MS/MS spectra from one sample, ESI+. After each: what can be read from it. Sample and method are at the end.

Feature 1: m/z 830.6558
57.0704 Th / 999 C4H9+,
59.0497 Th / 481 C3H7O+,
69.0703 Th / 182 C5H9+,
71.0859 Th / 955 C5H11+,
83.0858 Th / 151 C6H11+,
85.1014 Th / 680 C6H13+,
87.0442 Th / 144 C4H7O2+,
87.0807 Th / 140 C5H11O+,
89.0599 Th / 952 C4H9O2+,
97.1014 Th / 227 C7H13+,
103.0755 Th / 293 C5H11O2+,
133.0861 Th / 257 C6H13O3+,
227.1280 Th / 173 C12H19O4+,
311.2941 Th / 376 C20H39O2+
ID: Ion formula probably C43H92NO13+. Estimated probability 0.52. Elutes at 363 s.
Chance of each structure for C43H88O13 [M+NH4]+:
CCCCCCCCCCCCCOCC(C)OCC(C)OCC(C)OCC(C)OCC(C)OCC(C)OCCOCCOCCOCCOCCOCCO 0.11
CCCCCCCCCCCCCCOCC(C)OCC(C)OCC(C)OCC(C)OCC(C)OCCOCCOCCOCCOCCOCCOCCO (in silico) 0.03
something else 0.86

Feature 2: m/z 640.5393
57.0704 Th / 876 C4H9+,
59.0497 Th / 454 C3H7O+,
71.0859 Th / 999 C5H11+,
85.1014 Th / 705 C6H13+,
89.0598 Th / 603,
97.1013 Th / 101 C7H13+,
99.1169 Th / 113 C7H15+,
103.0754 Th / 236 C5H11O2+,
117.0911 Th / 171 C6H13O2+,
133.0860 Th / 275,
241.2531 Th / 111 C16H33O+,
299.2943 Th / 101 C19H39O2+,
311.2934 Th / 112 C20H39O2+,
447.3470 Th / 110
ID: Tentatively CCCCCCCCCCCCCCCCCCOCCOCCOCCOCCOCCOCCOCCOCCO or a related isomer (C34H70O9, [M+NH4]+). Likely class: Organooxygen compounds. Estimated probability 0.58. Elutes at 368 s.
Chance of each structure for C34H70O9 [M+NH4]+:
CCCCCCCCCCCCCCCCCCOCCOCCOCCOCCOCCOCCOCCOCCO 0.58
something else 0.42

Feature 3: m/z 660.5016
57.0704 Th / 320 C4H9+,
71.0859 Th / 292 C5H11+,
83.0857 Th / 317 C6H11+,
95.0856 Th / 264 C7H11+,
97.1013 Th / 791 C7H13+,
107.0856 Th / 220 C8H11+,
125.0962 Th / 999,
189.1122 Th / 929 C9H17O4+,
227.1280 Th / 634 C12H19O4+,
245.1383 Th / 209 C12H21O5+,
313.2732 Th / 408 C19H37O3+,
369.2275 Th / 511,
387.2381 Th / 425 C20H35O7+,
483.3685 Th / 265 C28H51O6+
ID: Ion formula probably C36H70NO9+. Elutes at 358 s.

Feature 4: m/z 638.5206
57.0704 Th / 129 C4H9+,
69.0703 Th / 180 C5H9+,
71.0859 Th / 102 C5H11+,
81.0701 Th / 85 C6H9+,
83.0857 Th / 196 C6H11+,
85.1013 Th / 75 C6H13+,
89.0598 Th / 999,
95.0856 Th / 104 C7H11+,
97.1013 Th / 243 C7H13+,
109.1013 Th / 71 C8H13+,
111.1169 Th / 150 C8H15+,
133.0860 Th / 583,
177.1123 Th / 170,
311.2938 Th / 89 C20H39O2+
ID: Tentatively CCCCCCCCC=CCCCCCCCCOCCOCCOCCOCCOCCOCCOCCOCCO or a related isomer (C34H68O9, [M+NH4]+). Likely class: Organooxygen compounds. Estimated probability 0.53. Elutes at 358 s.
Chance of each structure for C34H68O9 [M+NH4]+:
CCCCCCCCC=CCCCCCCCCOCCOCCOCCOCCOCCOCCOCCOCCO 0.53
CCCCCCCCC=CCCCCCCCCC(O)COCCOCCOCCOCCOCCOCCOCCO 0.06
something else 0.41

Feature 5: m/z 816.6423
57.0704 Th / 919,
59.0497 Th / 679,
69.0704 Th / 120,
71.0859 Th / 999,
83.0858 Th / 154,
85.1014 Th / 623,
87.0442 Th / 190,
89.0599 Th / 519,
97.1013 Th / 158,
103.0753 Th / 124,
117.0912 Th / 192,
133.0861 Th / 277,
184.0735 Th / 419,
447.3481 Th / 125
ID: By mass alone: 117.0912 C6H13O2+, 97.1013 C7H13+, 89.0599 C4H9O2+, 87.0442 C4H7O2+, 85.1014 C6H13+, 83.0858 C6H11+, 71.0859 C5H11+, 69.0704 C5H9+, 59.0497 C3H7O+, 57.0704 C4H9+. Possible markers: 89.0599 (polyethylene glycol unit). Elutes at 366 s.

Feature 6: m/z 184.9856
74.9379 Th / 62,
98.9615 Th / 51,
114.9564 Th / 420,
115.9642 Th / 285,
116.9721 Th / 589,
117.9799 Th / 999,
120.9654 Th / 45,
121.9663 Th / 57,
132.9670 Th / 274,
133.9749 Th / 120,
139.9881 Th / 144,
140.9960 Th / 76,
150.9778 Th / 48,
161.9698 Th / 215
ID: Reads as inorganic or metal-containing ion. Estimated probability 0.80. Elutes at 366 s.

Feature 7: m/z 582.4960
57.0340 Th / 110 C3H5O+,
57.0704 Th / 937 C4H9+,
59.0497 Th / 564 C3H7O+,
71.0859 Th / 999 C5H11+,
85.1014 Th / 683 C6H13+,
89.0599 Th / 480,
97.1013 Th / 91 C7H13+,
99.1170 Th / 94 C7H15+,
103.0755 Th / 185 C5H11O2+,
117.0911 Th / 151 C6H13O2+,
133.0861 Th / 246,
241.2531 Th / 85 C16H33O+,
299.2943 Th / 82 C19H39O2+,
447.3471 Th / 105
ID: Tentatively CCCCCCCCCCCCOCC(C)OCC(C)OCC(C)OCC(C)OCC(C)OCCOCCO or a related isomer (C31H64O8, [M+NH4]+). Likely class: Organooxygen compounds. This scan alone may not settle the call. Estimated probability 0.51. Elutes at 363 s.
Chance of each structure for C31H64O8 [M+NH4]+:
CCCCCCCCCCOCC(C)OCC(C)OCC(C)OCC(C)OCC(C)OCC(C)OCC(C)O (in silico) 0.10
CCCCCCCCCCCCOCC(C)OCC(C)OCC(C)OCC(C)OCC(C)OCCOCCO 0.05
CCCCCCCCCCCCCOCC(C)OCC(C)OCC(C)OCC(C)OCCOCCOCCO 0.04
something else 0.81

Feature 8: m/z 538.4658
57.0704 Th / 999 C4H9+,
59.0497 Th / 435 C3H7O+,
71.0859 Th / 928 C5H11+,
81.0702 Th / 364 C6H9+,
85.1014 Th / 566 C6H13+,
89.0599 Th / 636,
103.0756 Th / 263 C5H11O2+,
109.0650 Th / 315 C7H9O+,
133.0860 Th / 244,
151.0755 Th / 889 C9H11O2+,
163.1119 Th / 447 C11H15O+,
181.1225 Th / 290 C11H17O2+,
221.1542 Th / 292 C14H21O2+,
282.2778 Th / 566 C18H36NO+
ID: Ion formula probably C29H64NO7+. This scan alone may not settle the call. Estimated probability 0.62. Elutes at 367 s.

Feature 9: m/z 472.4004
83.0494 Th / 41 C5H7O+,
93.0700 Th / 63 C7H9+,
95.0493 Th / 999 C6H7O+,
111.0806 Th / 461 C7H11O+,
113.0598 Th / 118 C6H9O2+,
135.0806 Th / 87,
153.0912 Th / 510 C9H13O2+
ID: Ion formula probably C27H54NO5+. This scan alone may not settle the call. Estimated probability 0.73. Elutes at 363 s.

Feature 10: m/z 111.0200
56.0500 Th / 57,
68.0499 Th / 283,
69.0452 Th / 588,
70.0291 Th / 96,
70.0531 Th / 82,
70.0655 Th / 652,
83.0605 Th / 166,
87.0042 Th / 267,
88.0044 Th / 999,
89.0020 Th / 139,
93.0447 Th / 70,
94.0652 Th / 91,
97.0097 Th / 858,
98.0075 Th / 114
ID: No annotation. Elutes at 364 s.

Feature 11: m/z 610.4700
57.0704 Th / 203 C4H9+,
71.0859 Th / 180 C5H11+,
81.0702 Th / 118 C6H9+,
85.1014 Th / 131 C6H13+,
89.0599 Th / 233,
99.0442 Th / 184 C5H7O2+,
133.0861 Th / 145,
149.0963 Th / 191 C10H13O+,
167.1070 Th / 173 C10H15O2+,
183.1020 Th / 137 C10H15O3+,
195.1018 Th / 150 C11H15O3+,
275.1648 Th / 112 C17H23O3+,
293.1744 Th / 263 C17H25O4+,
311.2940 Th / 999 C20H39O2+
ID: Ion formula probably C35H64NO7+. This scan alone may not settle the call. Estimated probability 0.67. Elutes at 365 s.
Chance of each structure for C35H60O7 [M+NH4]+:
CCCCCCCCCCCCC(O)C1CCC(C(O)CCCCC(=O)CC2CCCC(CC3=CC(C)OC3=O)O2)O1 0.12
something else 0.88

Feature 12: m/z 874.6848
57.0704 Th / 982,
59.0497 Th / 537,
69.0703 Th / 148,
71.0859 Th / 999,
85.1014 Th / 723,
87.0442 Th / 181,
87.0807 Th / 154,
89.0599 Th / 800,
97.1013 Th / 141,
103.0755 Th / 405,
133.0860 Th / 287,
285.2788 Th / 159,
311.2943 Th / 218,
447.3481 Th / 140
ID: By mass alone: 97.1013 C7H13+, 89.0599 C4H9O2+, 87.0807 C5H11O+, 87.0442 C4H7O2+, 85.1014 C6H13+, 71.0859 C5H11+, 69.0703 C5H9+, 59.0497 C3H7O+, 57.0704 C4H9+. Possible markers: 89.0599 (polyethylene glycol unit). Elutes at 364 s.

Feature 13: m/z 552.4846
57.0704 Th / 907 C4H9+,
59.0497 Th / 779 C3H7O+,
69.0703 Th / 125 C5H9+,
71.0859 Th / 999 C5H11+,
85.1014 Th / 676 C6H13+,
87.0806 Th / 151 C5H11O+,
89.0598 Th / 287,
97.1012 Th / 117 C7H13+,
99.1169 Th / 89 C7H15+,
103.0755 Th / 432 C5H11O2+,
117.0911 Th / 152 C6H13O2+,
133.0861 Th / 93,
285.2784 Th / 173 C18H37O2+,
447.3477 Th / 110
ID: Ion C30H66NO7+, likely [M+NH4]+ of C30H62O7; structure open. Likely class: Organooxygen compounds. Estimated probability 0.81. Elutes at 369 s.
Chance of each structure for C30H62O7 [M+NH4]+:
CCCCCCCCCCCCOCC(C)OCC(C)OCC(C)OCC(C)OCC(C)OCC(C)O 0.38
CCCCCCCCCCCCCCCOCC(C)OCC(C)OCC(C)OCCOCCOCCO 0.05
something else 0.57

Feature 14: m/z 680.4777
57.0699 Th / 245 C4H9+,
89.0599 Th / 103,
133.0860 Th / 56,
311.2940 Th / 349,
327.0778 Th / 133 C18H16O4P+,
383.1408 Th / 370 C22H24O4P+,
439.2035 Th / 638 C26H32O4P+,
495.2663 Th / 999 C30H40O4P+,
496.2686 Th / 100,
551.3288 Th / 471 C34H48O4P+,
552.3319 Th / 55,
607.3915 Th / 476 C38H56O4P+ (C4H11N lost),
608.3958 Th / 73,
663.4543 Th / 234 C42H64O4P+ (NH3 lost)
ID: Likely Tris(2,4-di-tert-butylphenyl)phosphate, CC(C)(C)c1ccc(OP(=O)(Oc2ccc(C(C)(C)C)cc2C(C)(C)C)Oc2ccc(C(C)(C)C)cc2C(C)(C)C)c(C(C)(C)C)c1 (C42H63O4P, [M+NH4]+). Likely class: Organic phosphoric acids and derivatives. Estimated probability 0.83. Elutes at 360 s.
Chance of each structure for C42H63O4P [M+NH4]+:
Tris(2,4-di-tert-butylphenyl)phosphate, CC(C)(C)c1ccc(OP(=O)(Oc2ccc(C(C)(C)C)cc2C(C)(C)C)Oc2ccc(C(C)(C)C)cc2C(C)(C)C)c(C(C)(C)C)c1 0.83
something else 0.17

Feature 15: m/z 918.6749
57.0704 Th / 74 C4H9+,
71.0859 Th / 71 C5H11+,
85.1014 Th / 49 C6H13+,
87.0442 Th / 50 C4H7O2+,
89.0598 Th / 319 C4H9O2+,
133.0860 Th / 166 C6H13O3+,
177.1123 Th / 46 C8H17O4+,
311.2940 Th / 999 C20H39O2+,
312.2975 Th / 79
ID: Likely CCCCCCCCCCCCCCCCCC(=O)OCCOCCOCCOCCOCCOCCOCCOCCOCCOCCOCCOCCOCCOCCO or a close isomer (C46H92O16, [M+NH4]+). Likely class: Fatty Acyls. Estimated probability 0.70. Elutes at 357 s.
Chance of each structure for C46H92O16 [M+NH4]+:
CCCCCCCCCCCCCCCCCC(=O)OCCOCCOCCOCCOCCOCCOCCOCCOCCOCCOCCOCCOCCOCCO 0.70
something else 0.30

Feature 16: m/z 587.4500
57.0704 Th / 117 C4H9+,
59.0497 Th / 56 C3H7O+,
69.0703 Th / 43 C5H9+,
71.0859 Th / 127 C5H11+,
81.0701 Th / 55 C6H9+,
83.0858 Th / 53 C6H11+,
85.1014 Th / 80 C6H13+,
89.0599 Th / 262,
95.0494 Th / 48 C6H7O+,
95.0857 Th / 63 C7H11+,
97.1014 Th / 56 C7H13+,
109.1015 Th / 44 C8H13+,
133.0861 Th / 123,
587.4512 Th / 999 C31H64NaO8+ precursor
ID: Ion C31H64NaO8+, likely [M+Na]+ of C31H64O8; structure open. Likely class: Organooxygen compounds. Another ion of the same compound would help confirm this. Estimated probability 0.78. Elutes at 361 s.

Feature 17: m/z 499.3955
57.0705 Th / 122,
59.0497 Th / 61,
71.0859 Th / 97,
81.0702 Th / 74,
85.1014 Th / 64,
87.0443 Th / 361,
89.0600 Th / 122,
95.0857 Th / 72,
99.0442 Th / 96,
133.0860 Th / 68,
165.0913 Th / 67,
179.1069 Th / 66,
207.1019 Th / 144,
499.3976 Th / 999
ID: By mass alone: 95.0857 C7H11+, 89.0600 C4H9O2+, 87.0443 C4H7O2+, 85.1014 C6H13+, 81.0702 C6H9+, 71.0859 C5H11+, 59.0497 C3H7O+, 57.0705 C4H9+. Possible markers: 89.0600 (polyethylene glycol unit). Elutes at 365 s.

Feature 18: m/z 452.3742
57.0704 Th / 509 C4H9+,
59.0497 Th / 284 C3H7O+,
71.0859 Th / 547 C5H11+,
81.0701 Th / 127 C6H9+,
85.1014 Th / 384 C6H13+,
89.0599 Th / 302,
93.0700 Th / 116 C7H9+,
107.0857 Th / 191 C8H11+,
111.0442 Th / 999 C6H7O2+,
133.0859 Th / 176,
133.1013 Th / 428 C10H13+,
161.0963 Th / 615 C11H13O+,
179.1069 Th / 577 C11H15O2+,
239.1493 Th / 121
ID: Ion formula probably C27H50NO4+. Estimated probability 0.59. Elutes at 366 s.

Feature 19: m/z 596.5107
57.0704 Th / 956 C4H9+,
59.0497 Th / 630 C3H7O+,
71.0859 Th / 999 C5H11+,
85.1014 Th / 688 C6H13+,
89.0599 Th / 346,
97.1013 Th / 94 C7H13+,
99.1170 Th / 102 C7H15+,
103.0755 Th / 283 C5H11O2+,
117.0911 Th / 151 C6H13O2+,
133.0860 Th / 94,
147.1018 Th / 86 C7H15O3+,
241.2528 Th / 100 C16H33O+,
299.2940 Th / 93 C19H39O2+,
447.3473 Th / 103
ID: Tentatively CCCCCCCCCCCCCOCC(C)OCC(C)OCC(C)OCC(C)OCC(C)OCCOCCO or a related isomer (C32H66O8, [M+NH4]+). Likely class: Organooxygen compounds. Estimated probability 0.51. Elutes at 369 s.
Chance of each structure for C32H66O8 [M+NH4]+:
CCCCCCCCCCCCCOCC(C)OCC(C)OCC(C)OCC(C)OCC(C)OCCOCCO 0.25
CCCCCCCCCCCCCCOCC(C)OCC(C)OCC(C)OCC(C)OCCOCCOCCO 0.03
something else 0.72

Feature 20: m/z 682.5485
57.0704 Th / 177 C4H9+,
69.0703 Th / 188 C5H9+,
71.0859 Th / 127 C5H11+,
81.0701 Th / 108 C6H9+,
83.0857 Th / 211 C6H11+,
87.0442 Th / 85 C4H7O2+,
89.0599 Th / 999,
95.0856 Th / 113 C7H11+,
97.1013 Th / 250 C7H13+,
111.1169 Th / 135 C8H15+,
133.0860 Th / 574,
177.1123 Th / 160,
311.2941 Th / 287 C20H39O2+,
312.2974 Th / 106
ID: Tentatively CCCCCCCCC=CCCCCCCCCOCCOCCOCCOCCOCCOCCOCCOCCOCCO or a related isomer (C36H72O10, [M+NH4]+). Likely class: Organooxygen compounds. Estimated probability 0.57. Elutes at 358 s.
Chance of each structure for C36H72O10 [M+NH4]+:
CCCCCCCCC=CCCCCCCCCOCCOCCOCCOCCOCCOCCOCCOCCOCCO 0.57
something else 0.43

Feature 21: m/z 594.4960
57.0704 Th / 148 C4H9+,
69.0703 Th / 177 C5H9+,
71.0859 Th / 119 C5H11+,
81.0701 Th / 86 C6H9+,
83.0857 Th / 194 C6H11+,
85.1013 Th / 84 C6H13+,
89.0598 Th / 999,
95.0856 Th / 94 C7H11+,
97.1013 Th / 237 C7H13+,
109.1013 Th / 65 C8H13+,
111.1169 Th / 138 C8H15+,
133.0860 Th / 597,
177.1123 Th / 174,
327.2014 Th / 70 C14H31O8+
ID: Tentatively CCCCCCCCC=CCCCCCCCCOCCOCCOCCOCCOCCOCCOCCO or a related isomer (C32H64O8, [M+NH4]+). Likely class: Organooxygen compounds. Estimated probability 0.60. Elutes at 358 s.
Chance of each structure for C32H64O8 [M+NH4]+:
CCCCCCCCC=CCCCCCCCCOCCOCCOCCOCCOCCOCCOCCO 0.60
something else 0.40

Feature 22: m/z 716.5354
57.0704 Th / 432 C4H9+,
59.0497 Th / 535 C3H7O+,
71.0859 Th / 461 C5H11+,
83.0858 Th / 152 C6H11+,
85.1015 Th / 264 C6H13+,
87.0442 Th / 225 C4H7O2+,
89.0598 Th / 999,
97.1013 Th / 269 C7H13+,
117.0912 Th / 158 C6H13O2+,
125.0963 Th / 282,
133.0862 Th / 549,
189.1123 Th / 240 C9H17O4+,
227.1279 Th / 470 C12H19O4+,
397.2211 Th / 146
ID: Ion formula probably C39H74NO10+. Elutes at 369 s.

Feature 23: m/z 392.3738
57.0704 Th / 860 C4H9+,
59.0497 Th / 314 C3H7O+,
71.0859 Th / 999 C5H11+,
85.1014 Th / 591 C6H13+,
89.0598 Th / 447,
99.1169 Th / 89 C7H15+,
113.1325 Th / 52 C8H17+,
117.0911 Th / 116 C6H13O2+,
133.0861 Th / 115,
149.0235 Th / 888,
150.0270 Th / 120,
151.0967 Th / 284 C6H15O4+,
167.0341 Th / 89,
375.3477 Th / 62 C22H47O4+ (NH3 lost)
ID: Tentatively 2-[2-(2-hexadecoxyethoxy)ethoxy]ethanol, CCCCCCCCCCCCCCCCOCCOCCOCCO or a related isomer (C22H46O4, [M+NH4]+). Estimated probability 0.51. Elutes at 359 s.
Chance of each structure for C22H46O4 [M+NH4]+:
2-[2-(2-hexadecoxyethoxy)ethoxy]ethanol, CCCCCCCCCCCCCCCCOCCOCCOCCO 0.51
2-[2-[2-(2-hexyldecoxy)ethoxy]ethoxy]ethanol, CCCCCCCCC(CCCCCC)COCCOCCOCCO 0.04
CC(C)CCCCCCCCCCCCCOCCOCCOCCO (in silico) 0.03
something else 0.42

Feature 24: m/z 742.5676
89.0598 Th / 190 C4H9O2+,
133.0860 Th / 113 C6H13O3+,
177.1123 Th / 30,
311.2940 Th / 999 C20H39O2+,
312.2974 Th / 80
ID: Tentatively CCCCCCCCCCCCCCCCCC(=O)OCCOCCOCCOCCOCCOCCOCCOCCOCCOCCO or a related isomer (C38H76O12, [M+NH4]+). Likely class: Fatty Acyls. Estimated probability 0.69. Elutes at 357 s.
Chance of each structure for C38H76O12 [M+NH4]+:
CCCCCCCCCCCCCCCCCC(=O)OCCOCCOCCOCCOCCOCCOCCOCCOCCOCCO 0.69
something else 0.31

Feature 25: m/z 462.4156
57.0704 Th / 188 C4H9+,
69.0703 Th / 191 C5H9+,
71.0859 Th / 117 C5H11+,
83.0857 Th / 197 C6H11+,
89.0598 Th / 999,
95.0857 Th / 111 C7H11+,
97.1013 Th / 229 C7H13+,
111.1169 Th / 107 C8H15+,
133.0860 Th / 424,
177.1123 Th / 95,
195.1228 Th / 339 C8H19O5+,
311.2940 Th / 846,
312.2974 Th / 339,
445.3896 Th / 141 C26H53O5+ (NH3 lost)
ID: Tentatively 2-[2-[2-(2-octadec-9-enoxyethoxy)ethoxy]ethoxy]ethanol, CCCCCCCCC=CCCCCCCCCOCCOCCOCCOCCO or a related isomer (C26H52O5, [M+NH4]+). Likely class: Organooxygen compounds. Estimated probability 0.59. Elutes at 360 s.
Chance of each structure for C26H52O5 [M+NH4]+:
2-[2-[2-(2-octadec-9-enoxyethoxy)ethoxy]ethoxy]ethanol, CCCCCCCCC=CCCCCCCCCOCCOCCOCCOCCO 0.59
something else 0.41

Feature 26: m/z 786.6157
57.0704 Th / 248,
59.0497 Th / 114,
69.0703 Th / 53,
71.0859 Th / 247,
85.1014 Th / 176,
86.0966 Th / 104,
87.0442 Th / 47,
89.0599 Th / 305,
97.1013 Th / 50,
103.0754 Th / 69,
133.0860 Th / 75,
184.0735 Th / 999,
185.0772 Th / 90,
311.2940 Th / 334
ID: By mass alone: 89.0599 C4H9O2+, 86.0966 C5H12N+, 85.1014 C6H13+, 71.0859 C5H11+, 69.0703 C5H9+, 59.0497 C3H7O+, 57.0704 C4H9+. Possible markers: 89.0599 (polyethylene glycol unit). Elutes at 363 s.

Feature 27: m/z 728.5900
57.0704 Th / 855 C4H9+,
59.0497 Th / 490 C3H7O+,
71.0859 Th / 999 C5H11+,
85.1014 Th / 631 C6H13+,
89.0598 Th / 467,
97.1013 Th / 121 C7H13+,
99.0442 Th / 116 C5H7O2+,
99.1169 Th / 95 C7H15+,
103.0755 Th / 190 C5H11O2+,
117.0910 Th / 150 C6H13O2+,
133.0860 Th / 254,
241.2532 Th / 91 C16H33O+,
299.2944 Th / 92 C19H39O2+,
447.3471 Th / 106
ID: Tentatively CCCCCCCCCCCCCOCC(C)OCC(C)OCC(C)OCC(C)OCC(C)OCCOCCOCCOCCOCCO or a related isomer (C38H78O11, [M+NH4]+). Likely class: Organooxygen compounds. Estimated probability 0.52. Elutes at 366 s.
Chance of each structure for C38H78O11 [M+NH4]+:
CCCCCCCCCCCCCOCC(C)OCC(C)OCC(C)OCC(C)OCC(C)OCCOCCOCCOCCOCCO 0.24
CCCCCCCCCCCCOCC(C)OCC(C)OCC(C)OCC(C)OCC(C)OCC(C)OCCOCCOCCOCCO 0.09
CCCCCCCCCCCCCCOCC(C)OCC(C)OCC(C)OCC(C)OCCOCCOCCOCCOCCOCCO 0.04
something else 0.63

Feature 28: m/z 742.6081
57.0704 Th / 947 C4H9+,
59.0497 Th / 626 C3H7O+,
69.0702 Th / 126 C5H9+,
71.0859 Th / 999 C5H11+,
85.1014 Th / 699 C6H13+,
87.0806 Th / 155 C5H11O+,
89.0598 Th / 553,
97.1013 Th / 133 C7H13+,
103.0755 Th / 464 C5H11O2+,
133.0860 Th / 179,
184.0739 Th / 125 C9H12O4+•,
285.2791 Th / 158 C18H37O2+,
311.2936 Th / 235 C20H39O2+,
447.3474 Th / 138
ID: Tentatively CCCCCCCCCCCCCOCC(C)OCC(C)OCC(C)OCC(C)OCC(C)OCC(C)OCCOCCOCCOCCO or a related isomer (C39H80O11, [M+NH4]+). Likely class: Organooxygen compounds. Estimated probability 0.50. Elutes at 369 s.
Chance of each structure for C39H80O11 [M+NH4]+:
CCCCCCCCCCCCCOCC(C)OCC(C)OCC(C)OCC(C)OCC(C)OCC(C)OCCOCCOCCOCCO 0.23
CCCCCCCCCCCCCCCOCC(C)OCC(C)OCC(C)OCC(C)OCCOCCOCCOCCOCCOCCO 0.07
CCCCCCCCCCCCCCOCC(C)OCC(C)OCC(C)OCC(C)OCC(C)OCCOCCOCCOCCOCCO 0.04
something else 0.66

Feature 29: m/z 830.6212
89.0598 Th / 225 C4H9O2+,
133.0860 Th / 122 C6H13O3+,
177.1123 Th / 36,
311.2940 Th / 999 C20H39O2+,
312.2975 Th / 68
ID: Likely CCCCCCCCCCCCCCCCCC(=O)OCCOCCOCCOCCOCCOCCOCCOCCOCCOCCOCCOCCO or a close isomer (C42H84O14, [M+NH4]+). Likely class: Fatty Acyls. Estimated probability 0.73. Elutes at 358 s.
Chance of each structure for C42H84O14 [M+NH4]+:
CCCCCCCCCCCCCCCCCC(=O)OCCOCCOCCOCCOCCOCCOCCOCCOCCOCCOCCOCCO 0.73
something else 0.27

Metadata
Source: Homo sapiens
Instrument: Q Exactive
Run details: material: arm skin; clinical group: healthy; extract: ethanol-water (9:1); method: C18 positive ESI, Q Exactive
Dataset: Amerindians UrbanizationGradient
Tags: feces, urine, skin, urban
